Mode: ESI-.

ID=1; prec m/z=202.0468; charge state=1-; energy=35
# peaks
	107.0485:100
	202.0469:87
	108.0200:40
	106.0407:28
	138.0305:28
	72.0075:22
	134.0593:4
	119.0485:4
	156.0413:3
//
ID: Formula candidates: C6H8N3O5-, score 0.68. The first would be C6H9N3O5 as [M-H]-. If C6H8N3O5-: assigned ions: 138.0305 C5H4N3O2-, 108.0200 C4H2N3O-, 106.0407 C5H4N3-. RT = 6.0 min

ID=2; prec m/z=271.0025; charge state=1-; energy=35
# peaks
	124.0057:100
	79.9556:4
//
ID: Best ion formula, uncertain: C4H12N2NaO6S2-. Another ion of the same compound would help confirm this. Much of the strong signal is not assigned to this ion. RT = 7.3 min

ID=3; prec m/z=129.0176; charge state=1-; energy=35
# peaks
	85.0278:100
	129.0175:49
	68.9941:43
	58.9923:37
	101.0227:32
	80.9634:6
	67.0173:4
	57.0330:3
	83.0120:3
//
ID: Best ion formula, uncertain: C5H5O4-. RT = 8.7 min

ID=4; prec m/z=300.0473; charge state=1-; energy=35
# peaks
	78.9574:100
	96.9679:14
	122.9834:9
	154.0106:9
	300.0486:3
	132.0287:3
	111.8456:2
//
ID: Likely formula C8H16NO9P ([M-H]-, ion C8H15NO9P-). Much of the strong signal is not assigned to this ion. RT = 8.2 min

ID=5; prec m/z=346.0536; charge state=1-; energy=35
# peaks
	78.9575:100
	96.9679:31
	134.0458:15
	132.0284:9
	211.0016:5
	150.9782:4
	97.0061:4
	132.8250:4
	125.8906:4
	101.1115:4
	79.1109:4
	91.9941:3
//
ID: Best ion formula, uncertain: C9H17NO11P-. Another ion of the same compound would help confirm this. Much of the strong signal is not assigned to this ion. RT = 8.2 min

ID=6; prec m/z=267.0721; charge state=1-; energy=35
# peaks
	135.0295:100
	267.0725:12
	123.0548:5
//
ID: Best ion formula, uncertain: C10H11N4O5-. (p = 0.51). RT = 5.0 min.
Chance of each structure for C10H12N4O5 [M-H]-: Inosine, O=c1nc[nH]c2c1ncn2C1OC(CO)C(O)C1O (0.32) | Allopurinol riboside, OCC1OC(n2ncc3c(O)ncnc32)C(O)C1O (0.04) | other (0.64)
Assigned peaks: 135.0295 = C4H7O5- | 267.0725 = C10H11N4O5- (precursor)

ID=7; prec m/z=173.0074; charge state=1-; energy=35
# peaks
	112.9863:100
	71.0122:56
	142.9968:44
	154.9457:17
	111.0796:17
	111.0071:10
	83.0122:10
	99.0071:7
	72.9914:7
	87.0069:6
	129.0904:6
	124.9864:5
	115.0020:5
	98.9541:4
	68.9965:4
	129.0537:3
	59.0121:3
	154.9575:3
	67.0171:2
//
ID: Best ion formula, uncertain: C6H5O6-. Another ion of the same compound would help confirm this. Much of the strong signal is not assigned to this ion. RT = 6.8 min

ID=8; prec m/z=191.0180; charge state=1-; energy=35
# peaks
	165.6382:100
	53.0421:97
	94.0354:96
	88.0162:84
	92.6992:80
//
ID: Ion formula C6H7O7-; adduct and structure open. A better scan would help confirm this. Much of the strong signal is not assigned to this ion. RT = 5.4 min

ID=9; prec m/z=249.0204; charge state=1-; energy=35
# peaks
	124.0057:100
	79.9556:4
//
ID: Best ion formula, uncertain: C4H13N2O6S2-. Much of the strong signal is not assigned to this ion. RT = 7.3 min

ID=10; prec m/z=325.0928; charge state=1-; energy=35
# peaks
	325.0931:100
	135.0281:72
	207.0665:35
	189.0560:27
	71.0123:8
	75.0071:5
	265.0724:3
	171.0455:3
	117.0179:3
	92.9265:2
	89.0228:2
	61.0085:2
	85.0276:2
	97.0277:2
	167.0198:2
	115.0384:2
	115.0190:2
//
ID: Formula candidates: C16H13N4O4-, score 0.28. RT = 6.6 min

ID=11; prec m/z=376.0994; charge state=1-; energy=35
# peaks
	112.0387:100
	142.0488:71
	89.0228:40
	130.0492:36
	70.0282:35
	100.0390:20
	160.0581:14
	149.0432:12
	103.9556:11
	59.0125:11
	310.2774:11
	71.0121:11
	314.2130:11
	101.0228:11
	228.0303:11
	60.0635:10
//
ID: Ion formula C12H23ClNO10-; adduct and structure open. Another ion of the same compound would help confirm this. RT = 8.5 min

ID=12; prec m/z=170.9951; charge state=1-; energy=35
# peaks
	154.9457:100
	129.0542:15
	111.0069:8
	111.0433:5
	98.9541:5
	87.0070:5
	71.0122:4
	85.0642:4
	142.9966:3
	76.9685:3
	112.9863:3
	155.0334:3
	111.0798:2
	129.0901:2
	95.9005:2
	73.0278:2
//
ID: Reads as inorganic or metal-containing ion. (p = 0.80). RT = 7.8 min

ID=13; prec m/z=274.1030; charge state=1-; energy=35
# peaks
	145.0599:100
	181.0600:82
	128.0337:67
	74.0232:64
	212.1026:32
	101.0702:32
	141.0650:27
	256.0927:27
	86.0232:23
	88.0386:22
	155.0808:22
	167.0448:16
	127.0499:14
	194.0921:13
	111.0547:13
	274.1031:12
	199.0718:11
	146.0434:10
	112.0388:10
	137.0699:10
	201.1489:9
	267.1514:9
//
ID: Ion formula C10H16N3O6-; adduct and structure open. RT = 7.9 min

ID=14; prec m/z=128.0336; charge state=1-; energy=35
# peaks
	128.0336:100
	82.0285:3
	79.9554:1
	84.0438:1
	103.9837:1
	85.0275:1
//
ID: Neutral losses: HNCO to 85.0275, CO2 to 84.0438, CH2O2 to 82.0285. RT = 7.7 min

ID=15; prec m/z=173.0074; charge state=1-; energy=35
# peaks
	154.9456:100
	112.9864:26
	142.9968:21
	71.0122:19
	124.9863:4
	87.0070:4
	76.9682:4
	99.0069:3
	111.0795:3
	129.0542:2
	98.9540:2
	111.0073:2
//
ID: No confident match or formula. The spectrum may be mixed. RT = 5.8 min

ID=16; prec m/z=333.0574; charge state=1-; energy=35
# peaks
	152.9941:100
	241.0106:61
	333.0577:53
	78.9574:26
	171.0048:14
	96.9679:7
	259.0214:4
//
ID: Neutral losses: C6H10O5 to 171.0048, C6H12O6 to 152.9941. Formula candidates: C11H13N2O10-, score 0.37. RT = 9.0 min

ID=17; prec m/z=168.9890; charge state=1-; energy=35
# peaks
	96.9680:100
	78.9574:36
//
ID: Ion formula C3H6O6P-; adduct and structure open. Much of the strong signal is not assigned to this ion. RT = 8.7 min

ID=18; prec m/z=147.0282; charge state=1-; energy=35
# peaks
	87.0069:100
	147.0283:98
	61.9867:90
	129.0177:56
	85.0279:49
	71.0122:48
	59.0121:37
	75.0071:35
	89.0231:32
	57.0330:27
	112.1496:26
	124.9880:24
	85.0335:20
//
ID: Neutral losses: H2O to 129.0177, C2H4O2 to 87.0069. RT = 5.4 min

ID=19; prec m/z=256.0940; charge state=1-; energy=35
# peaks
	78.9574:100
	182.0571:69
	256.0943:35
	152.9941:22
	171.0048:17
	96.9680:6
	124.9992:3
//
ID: Ion formula C8H19NO6P-; adduct and structure open. Much of the strong signal is not assigned to this ion. RT = 7.1 min

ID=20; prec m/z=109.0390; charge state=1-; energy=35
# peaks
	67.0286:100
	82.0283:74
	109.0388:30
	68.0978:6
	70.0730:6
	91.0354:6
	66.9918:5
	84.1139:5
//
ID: Neutral losses: HCN to 82.0283, C2H2O to 67.0286. RT = 7.5 min

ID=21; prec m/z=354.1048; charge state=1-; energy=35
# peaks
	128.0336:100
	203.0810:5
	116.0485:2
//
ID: Unassigned. RT = 5.2 min

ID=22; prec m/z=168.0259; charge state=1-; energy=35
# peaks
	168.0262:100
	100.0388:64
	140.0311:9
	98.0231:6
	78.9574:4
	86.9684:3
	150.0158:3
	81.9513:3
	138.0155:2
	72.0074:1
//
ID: Reads as salt cluster ion (C5H7NO4Na-). (p = 0.97). RT = 7.9 min

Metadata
Species: Homo sapiens
Instrument: Thermo Q Exactive Orbitrap
Study design: Primary NK cells from human blood and mouse spleen were profiled by metabolomics either freshly isolated or after 3 days of IL-2/IL-15 culture. The design compares naive and cytokine-activated NK cells.
Treatment: IL-2 and IL-15 stimulation
Time: day 3
Material: primary NK cells from blood
Data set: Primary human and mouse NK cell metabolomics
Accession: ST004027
